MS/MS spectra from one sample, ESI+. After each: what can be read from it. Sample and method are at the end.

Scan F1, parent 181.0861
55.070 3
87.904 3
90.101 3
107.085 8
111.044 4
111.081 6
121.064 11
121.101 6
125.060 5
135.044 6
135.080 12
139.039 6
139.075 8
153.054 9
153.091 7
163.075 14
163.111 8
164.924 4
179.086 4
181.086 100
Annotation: Likely formula C10H12O3 ([M+H]+, ion C10H13O3+). Estimated probability 0.82. It comes off at 9 s.
Peaks:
  m/z 107.085 C8H11+ loss of C2H2O3
  m/z 111.044 C6H7O2+ loss of C4H6O
  m/z 111.081 C7H11O+ loss of C3H2O2
  m/z 121.064 C8H9O+ loss of C2H4O2
  m/z 125.060 C7H9O2+ loss of C3H4O
  m/z 135.044 C8H7O2+ loss of C2H6O
  m/z 135.080 C9H11O+ loss of CH2O2
  m/z 139.039 C7H7O3+ loss of C3H6
  m/z 139.075 C8H11O2+ loss of C2H2O
  m/z 153.054 C8H9O3+ loss of C2H4
  m/z 153.091 C9H13O2+ loss of CO
  m/z 163.075 C10H11O2+ loss of H2O
  m/z 181.086 precursor

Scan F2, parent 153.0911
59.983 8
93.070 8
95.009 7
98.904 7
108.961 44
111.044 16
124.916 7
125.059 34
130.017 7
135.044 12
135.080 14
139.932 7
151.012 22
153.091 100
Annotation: The ion is C9H13O2+. It comes off at 33 s.

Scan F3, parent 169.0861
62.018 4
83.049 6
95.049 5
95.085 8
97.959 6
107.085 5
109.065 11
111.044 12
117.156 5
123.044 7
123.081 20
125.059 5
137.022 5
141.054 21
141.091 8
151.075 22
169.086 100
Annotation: Likely formula C9H12O3 ([M+H]+, ion C9H13O3+). Estimated probability 0.89. It comes off at 8 s.
Peaks:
  m/z 83.049 C5H7O+ loss of C4H6O2
  m/z 95.049 C6H7O+ loss of C3H6O2
  m/z 95.085 C7H11+ loss of C2H2O3
  m/z 107.085 C8H11+ loss of CH2O3
  m/z 109.065 C7H9O+ loss of C2H4O2
  m/z 111.044 C6H7O2+ loss of C3H6O
  m/z 123.044 C7H7O2+ loss of C2H6O
  m/z 123.081 C8H11O+ loss of CH2O2
  m/z 125.059 C7H9O2+ loss of C2H4O
  m/z 141.054 C7H9O3+ loss of C2H4
  m/z 141.091 C8H13O2+ loss of CO
  m/z 151.075 C9H11O2+ loss of H2O
  m/z 169.086 precursor

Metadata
Source given for the study: environmental samples
MS platform: LTQ Orbitrap Elite
Material: sea spray aerosol on filter
Project: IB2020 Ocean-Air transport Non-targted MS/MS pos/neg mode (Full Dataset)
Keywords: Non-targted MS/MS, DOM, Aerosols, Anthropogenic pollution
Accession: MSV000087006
